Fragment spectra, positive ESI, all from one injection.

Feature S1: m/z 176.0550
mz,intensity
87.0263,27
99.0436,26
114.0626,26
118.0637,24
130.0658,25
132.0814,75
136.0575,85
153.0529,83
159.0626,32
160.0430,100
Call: By mass alone: 130.0658 C9H8N+. Often a marker: 130.0658 (indole methylene); isomers are possible. Observed at 1.9 min.

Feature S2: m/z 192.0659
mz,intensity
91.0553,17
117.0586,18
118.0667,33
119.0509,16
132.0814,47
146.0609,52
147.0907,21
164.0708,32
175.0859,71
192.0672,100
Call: Precursor loses CO to 164.0708, CH2O2 to 146.0609, C2H2O3 to 118.0667. By mass alone: 132.0814 C9H10N+. Observed at 1.9 min.

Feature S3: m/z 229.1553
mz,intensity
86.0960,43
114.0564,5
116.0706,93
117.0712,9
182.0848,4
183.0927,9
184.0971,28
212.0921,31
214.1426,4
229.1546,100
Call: Precursor loses C2H7N to 184.0971. Ion C11H21N2O3+, likely [M+H]+ of C11H20N2O3; structure open. Class: Carboxylic acids and derivatives. A better scan would help confirm this. Observed at 1.9 min.

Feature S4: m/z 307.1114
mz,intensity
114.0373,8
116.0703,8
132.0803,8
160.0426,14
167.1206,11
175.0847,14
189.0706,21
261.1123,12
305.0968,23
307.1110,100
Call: Tentative composition C15H19N2O3S+. Another ion of the same compound would help confirm this. Observed at 1.9 min.

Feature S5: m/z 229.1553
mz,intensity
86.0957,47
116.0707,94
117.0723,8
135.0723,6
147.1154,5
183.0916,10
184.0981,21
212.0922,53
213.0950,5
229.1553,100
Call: Precursor loses C2H7N to 184.0981. Ion C11H21N2O3+, likely [M+H]+ of C11H20N2O3; structure open. Class: Carboxylic acids and derivatives. A better scan would help confirm this. Observed at 1.9 min.

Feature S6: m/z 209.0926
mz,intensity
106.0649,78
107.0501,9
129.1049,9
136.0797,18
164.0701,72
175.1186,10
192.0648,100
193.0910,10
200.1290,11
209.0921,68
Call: Precursor loses CH3NO to 164.0701. [M+H]+ of C10H12N2O3; a weak lead is 2-[[(2S)-2-amino-2-phenylacetyl]amino]acetic acid, NC(C(=O)NCC(=O)O)c1ccccc1 or something close to it. Class: Carboxylic acids and derivatives. A better scan would help confirm this. Observed at 1.9 min.
Possible structures for C10H12N2O3 [M+H]+ (probability): 2-[[(2S)-2-amino-2-phenylacetyl]amino]acetic acid, NC(C(=O)NCC(=O)O)c1ccccc1 0.62 | something else 0.38

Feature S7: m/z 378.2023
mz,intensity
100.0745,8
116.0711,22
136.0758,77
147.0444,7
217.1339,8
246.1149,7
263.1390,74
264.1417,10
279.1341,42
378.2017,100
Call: [M+H]+ of C19H27N3O5; a weak lead is Val-Tyr-Pro, CC(C)C(N)C(=O)NC(Cc1ccc(O)cc1)C(=O)N1CCCC1C(=O)O or something close to it. Class: Carboxylic acids and derivatives. Observed at 1.9 min.
Possible structures for C19H27N3O5 [M+H]+ (probability): Val-Tyr-Pro, CC(C)C(N)C(=O)NC(Cc1ccc(O)cc1)C(=O)N1CCCC1C(=O)O 0.13 | NCCCCC(=O)NC(Cc1ccc(O)cc1)C(=O)N1CCCC1C(=O)O (in silico) 0.11 | Tyr-Val-Pro, CC(C)C(NC(=O)C(N)Cc1ccc(O)cc1)C(=O)N1CCCC1C(=O)O 0.07 | something else 0.69

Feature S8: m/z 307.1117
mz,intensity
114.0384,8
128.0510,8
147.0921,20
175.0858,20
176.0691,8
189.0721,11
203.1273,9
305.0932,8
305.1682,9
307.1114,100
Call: By mass alone: 147.0921 C9H11N2+. Observed at 1.9 min.

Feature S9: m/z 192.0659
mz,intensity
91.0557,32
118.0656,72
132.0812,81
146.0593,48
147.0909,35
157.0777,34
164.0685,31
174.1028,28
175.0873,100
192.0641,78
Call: Precursor loses C2H2O3 to 118.0656. Tentative composition C10H10NO3+. A better scan would help confirm this. Observed at 1.9 min.

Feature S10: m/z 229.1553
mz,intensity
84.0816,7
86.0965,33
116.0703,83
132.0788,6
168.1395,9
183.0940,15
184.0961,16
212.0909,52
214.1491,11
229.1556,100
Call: Ion C11H21N2O3+, likely [M+H]+ of C11H20N2O3; structure open. Class: Carboxylic acids and derivatives. A better scan would help confirm this. Observed at 1.9 min.

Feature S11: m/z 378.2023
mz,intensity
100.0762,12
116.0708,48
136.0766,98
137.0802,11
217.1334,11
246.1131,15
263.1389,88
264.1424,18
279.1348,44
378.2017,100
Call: [M+H]+ of C19H27N3O5; a weak lead is Val-Tyr-Pro, CC(C)C(N)C(=O)NC(Cc1ccc(O)cc1)C(=O)N1CCCC1C(=O)O or something close to it. Class: Carboxylic acids and derivatives. Observed at 2.0 min.
Possible structures for C19H27N3O5 [M+H]+ (probability): Val-Tyr-Pro, CC(C)C(N)C(=O)NC(Cc1ccc(O)cc1)C(=O)N1CCCC1C(=O)O 0.13 | NCCCCC(=O)NC(Cc1ccc(O)cc1)C(=O)N1CCCC1C(=O)O (in silico) 0.11 | Tyr-Val-Pro, CC(C)C(NC(=O)C(N)Cc1ccc(O)cc1)C(=O)N1CCCC1C(=O)O 0.07 | something else 0.69

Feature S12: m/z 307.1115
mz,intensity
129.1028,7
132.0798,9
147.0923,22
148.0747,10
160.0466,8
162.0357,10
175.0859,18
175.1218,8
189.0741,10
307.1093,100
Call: By mass alone: 147.0923 C9H11N2+, 129.1028 C6H13N2O+. Observed at 2.0 min.

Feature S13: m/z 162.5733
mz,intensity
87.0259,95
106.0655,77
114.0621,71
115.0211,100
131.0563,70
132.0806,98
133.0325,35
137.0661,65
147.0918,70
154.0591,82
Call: Unknown. Observed at 2.0 min.

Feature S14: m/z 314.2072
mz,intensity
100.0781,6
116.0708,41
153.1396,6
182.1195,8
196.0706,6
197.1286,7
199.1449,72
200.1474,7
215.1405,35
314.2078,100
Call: Ion formula C15H28N3O4+; adduct and structure open. A better scan would help confirm this. Observed at 2.0 min.

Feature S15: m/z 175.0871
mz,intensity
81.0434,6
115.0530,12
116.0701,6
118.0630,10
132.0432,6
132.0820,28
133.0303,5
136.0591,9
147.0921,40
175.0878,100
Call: Precursor loses CO to 147.0921, HNCO to 132.0820. Ion formula C10H11N2O+; adduct and structure open. A better scan would help confirm this. Observed at 2.0 min.

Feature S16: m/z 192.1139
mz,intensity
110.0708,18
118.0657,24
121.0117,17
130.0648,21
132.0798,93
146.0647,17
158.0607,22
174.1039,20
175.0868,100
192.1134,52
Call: Precursor loses NH3 to 175.0868, H2O to 174.1039. Tentative composition C10H14N3O+. Another ion of the same compound would help confirm this. Observed at 2.0 min.

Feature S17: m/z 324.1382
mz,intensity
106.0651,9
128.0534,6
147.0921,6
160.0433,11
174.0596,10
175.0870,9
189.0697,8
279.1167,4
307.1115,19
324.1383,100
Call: Precursor loses NH3 to 307.1115, CH3NO to 279.1167. Likely CC1(C)SC(CNC(=O)C(N)c2ccccc2)NC1C(=O)O (C15H21N3O3S, [M+H]+). Class: Carboxylic acids and derivatives. Observed at 2.0 min.
Possible structures for C15H21N3O3S [M+H]+ (probability): CC1(C)SC(CNC(=O)C(N)c2ccccc2)NC1C(=O)O 0.70 | something else 0.30

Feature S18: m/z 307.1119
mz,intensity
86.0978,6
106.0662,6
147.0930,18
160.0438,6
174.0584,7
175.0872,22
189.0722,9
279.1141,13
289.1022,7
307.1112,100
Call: Precursor loses H2O to 289.1022. Tentative composition C15H19N2O3S+. May be an in-source fragment. Observed at 2.0 min.

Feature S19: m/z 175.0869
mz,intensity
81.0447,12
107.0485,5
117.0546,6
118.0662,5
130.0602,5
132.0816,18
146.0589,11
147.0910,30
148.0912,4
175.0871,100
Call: Precursor loses CO to 147.0910, HNCO to 132.0816. Ion C10H11N2O+, likely [M+H]+ of C10H10N2O; structure open. A better scan would help confirm this. Observed at 2.0 min.

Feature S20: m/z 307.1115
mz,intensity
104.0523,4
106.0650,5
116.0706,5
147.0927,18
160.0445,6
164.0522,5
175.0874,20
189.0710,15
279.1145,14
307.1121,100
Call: Tentative composition C15H19N2O3S+. May be an in-source fragment. Observed at 2.0 min.

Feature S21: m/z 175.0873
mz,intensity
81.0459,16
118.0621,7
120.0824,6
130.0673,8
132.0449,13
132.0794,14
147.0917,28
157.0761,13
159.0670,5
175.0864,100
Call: Precursor loses H2O to 157.0761, CO to 147.0917. Ion formula C10H11N2O+; adduct and structure open. A better scan would help confirm this. Observed at 2.0 min.

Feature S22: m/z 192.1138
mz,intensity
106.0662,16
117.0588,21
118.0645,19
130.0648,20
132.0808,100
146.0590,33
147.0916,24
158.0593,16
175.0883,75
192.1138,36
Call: Precursor loses NH3 to 175.0883, CH3NO to 147.0916. Tentative composition C10H14N3O+. Another ion of the same compound would help confirm this. Observed at 2.0 min.

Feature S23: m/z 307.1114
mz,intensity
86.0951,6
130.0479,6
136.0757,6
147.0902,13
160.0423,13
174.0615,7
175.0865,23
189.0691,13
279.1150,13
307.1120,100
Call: Tentative composition C15H19N2O3S+. Observed at 2.1 min.

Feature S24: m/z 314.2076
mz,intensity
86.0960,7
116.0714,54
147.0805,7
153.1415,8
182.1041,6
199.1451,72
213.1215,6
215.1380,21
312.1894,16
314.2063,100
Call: Tentative composition C15H28N3O4+. Observed at 2.1 min.

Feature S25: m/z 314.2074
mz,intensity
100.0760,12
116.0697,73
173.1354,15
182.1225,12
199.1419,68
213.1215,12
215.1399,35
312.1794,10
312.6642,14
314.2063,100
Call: Ion formula C15H28N3O4+; adduct and structure open. A better scan would help confirm this. Observed at 2.1 min.

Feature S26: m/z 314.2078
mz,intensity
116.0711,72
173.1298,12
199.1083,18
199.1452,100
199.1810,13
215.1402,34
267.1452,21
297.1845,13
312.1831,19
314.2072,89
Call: Ion formula C15H28N3O4+; adduct and structure open. A better scan would help confirm this. Observed at 2.1 min.

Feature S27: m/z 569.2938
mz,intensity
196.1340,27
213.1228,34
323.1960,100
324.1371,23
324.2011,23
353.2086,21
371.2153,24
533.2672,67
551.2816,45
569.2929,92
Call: Unknown. Observed at 2.1 min.

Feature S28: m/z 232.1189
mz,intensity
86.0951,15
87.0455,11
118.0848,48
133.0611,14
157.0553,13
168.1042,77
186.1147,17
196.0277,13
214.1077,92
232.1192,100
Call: Precursor loses H2O to 214.1077, CH2O2 to 186.1147. Tentative composition C10H18NO5+. A better scan would help confirm this. Observed at 2.1 min.

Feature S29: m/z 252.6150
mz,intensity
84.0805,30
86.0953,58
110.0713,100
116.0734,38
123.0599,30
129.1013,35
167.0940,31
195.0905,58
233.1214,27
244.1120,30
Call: No confident match or formula. Observed at 2.1 min.

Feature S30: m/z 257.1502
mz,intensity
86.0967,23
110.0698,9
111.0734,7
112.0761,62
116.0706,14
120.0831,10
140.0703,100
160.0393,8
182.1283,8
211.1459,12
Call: Precursor loses CH2O2 to 211.1459. Tentative composition C12H21N2O4+. A better scan would help confirm this. Observed at 2.1 min.

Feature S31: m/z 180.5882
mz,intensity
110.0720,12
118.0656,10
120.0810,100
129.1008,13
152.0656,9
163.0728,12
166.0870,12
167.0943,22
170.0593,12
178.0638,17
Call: Unassigned. Observed at 2.1 min.

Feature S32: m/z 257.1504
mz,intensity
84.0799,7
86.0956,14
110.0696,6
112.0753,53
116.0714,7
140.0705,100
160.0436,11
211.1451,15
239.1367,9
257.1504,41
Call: Precursor loses CH2O2 to 211.1451. Tentative composition C12H21N2O4+. A better scan would help confirm this. Observed at 2.1 min.

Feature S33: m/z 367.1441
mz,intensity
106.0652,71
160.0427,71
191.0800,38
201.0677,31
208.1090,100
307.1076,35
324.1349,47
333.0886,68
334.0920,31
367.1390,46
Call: Ion C16H23N4O4S+, likely [M+H]+ of C16H22N4O4S; structure open. Observed at 2.2 min.

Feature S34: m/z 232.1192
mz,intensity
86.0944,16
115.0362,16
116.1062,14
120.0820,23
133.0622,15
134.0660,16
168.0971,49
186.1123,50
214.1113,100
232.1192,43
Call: No confident match or formula. Observed at 2.2 min.

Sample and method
Species: Mus musculus
Instrument: maXis
Material: feces
Antibiotics: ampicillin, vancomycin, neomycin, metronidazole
Health: NASH, obesity, ABX
Method: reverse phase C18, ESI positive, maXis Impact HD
Extract: ethanol-water (9:1)
Time: 6 months
Strain: C57Bl/6
Treatment: high-fat diet
Study: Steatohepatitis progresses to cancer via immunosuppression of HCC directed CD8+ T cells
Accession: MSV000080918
